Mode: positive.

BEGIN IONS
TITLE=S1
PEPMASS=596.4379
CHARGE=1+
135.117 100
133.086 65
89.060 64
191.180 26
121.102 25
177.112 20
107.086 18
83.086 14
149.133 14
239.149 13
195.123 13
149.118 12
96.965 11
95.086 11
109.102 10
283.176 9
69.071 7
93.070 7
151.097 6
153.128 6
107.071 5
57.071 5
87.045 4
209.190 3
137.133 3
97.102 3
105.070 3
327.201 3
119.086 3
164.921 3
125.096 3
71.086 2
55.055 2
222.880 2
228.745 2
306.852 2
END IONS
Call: Ion formula probably C30H62NO10+. Eluted at 450 s. CE 27.5.
Peak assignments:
57.071 C4H9+
69.071 C5H9+
83.086 C6H11+
89.060 C4H9O2+
93.070 C7H9+
95.086 C7H11+
107.071 C4H11O3+
107.086 C8H11+
109.102 C8H13+
133.086 C6H13O3+
151.097 C6H15O4+
153.128 C10H17O+
177.112 C8H17O4+
191.180 C14H23+
195.123 C8H19O5+
239.149 C10H23O6+
283.176 C12H27O7+

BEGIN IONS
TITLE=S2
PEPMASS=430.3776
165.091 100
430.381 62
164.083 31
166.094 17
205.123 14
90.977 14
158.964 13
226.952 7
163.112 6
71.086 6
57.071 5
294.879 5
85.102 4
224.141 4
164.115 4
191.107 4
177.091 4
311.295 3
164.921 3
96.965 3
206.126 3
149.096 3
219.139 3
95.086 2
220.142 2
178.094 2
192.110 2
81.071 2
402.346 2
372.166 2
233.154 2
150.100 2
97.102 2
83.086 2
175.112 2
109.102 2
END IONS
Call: Ion formula probably C29H49O2+. The selected precursor is its M+1 isotope peak. Eluted at 450 s. CE 27.5.

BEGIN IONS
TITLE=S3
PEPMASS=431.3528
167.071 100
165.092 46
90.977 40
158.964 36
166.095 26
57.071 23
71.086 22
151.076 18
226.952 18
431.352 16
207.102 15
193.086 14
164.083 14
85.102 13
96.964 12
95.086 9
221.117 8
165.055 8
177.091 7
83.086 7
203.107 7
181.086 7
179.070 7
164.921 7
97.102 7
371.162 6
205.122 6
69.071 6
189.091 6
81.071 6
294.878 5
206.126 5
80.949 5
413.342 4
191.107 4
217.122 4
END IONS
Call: Ion formula probably C28H47O3+. Eluted at 450 s. CE 27.5.
Peak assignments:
57.071 C4H9+
69.071 C5H9+
71.086 C5H11+
81.071 C6H9+
83.086 C6H11+
85.102 C6H13+
95.086 C7H11+
97.102 C7H13+
151.076 C9H11O2+
164.083 C10H12O2+•
165.055 C9H9O3+
165.092 C10H13O2+
167.071 C9H11O3+
177.091 C11H13O2+
179.070 C10H11O3+
181.086 C10H13O3+
189.091 C12H13O2+
191.107 C12H15O2+
193.086 C11H13O3+
203.107 C13H15O2+
205.122 C13H17O2+
207.102 C12H15O3+
221.117 C13H17O3+
431.352 precursor
Possible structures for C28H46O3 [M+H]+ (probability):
CC(=CCC1=C(O)C(C)=C(C)C(=O)C1=O)CCCC(C)CCCC(C)CCCC(C)C (28%)
CC1=C(C)C2=C(CCC(C)(CCCC(C)CCCC(C)CCCC(C)C)O2)C(=O)C1=O (16%)
COC1=C(CC=C(C)CCCC(C)CCCC(C)CCCC(C)C)C(=O)C(C)=CC1=O (4%)
none of these (52%)

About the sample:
Sample origin: Homo sapiens
Acquired on: Thermo Q Exactive Orbitrap
Preparation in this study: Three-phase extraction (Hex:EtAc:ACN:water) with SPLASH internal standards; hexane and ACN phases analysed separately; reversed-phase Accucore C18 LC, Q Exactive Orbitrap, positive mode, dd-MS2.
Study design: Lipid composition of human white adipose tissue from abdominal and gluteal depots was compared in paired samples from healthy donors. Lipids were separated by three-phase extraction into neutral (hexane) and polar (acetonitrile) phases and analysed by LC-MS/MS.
Extract: hexane phase (neutral lipids)
Material: adipose tissue
Clinical group: healthy
Run details: chromatography: Reversed phase; Thermo Accucore C18 (150 x 2.1mm,2.6um)
Data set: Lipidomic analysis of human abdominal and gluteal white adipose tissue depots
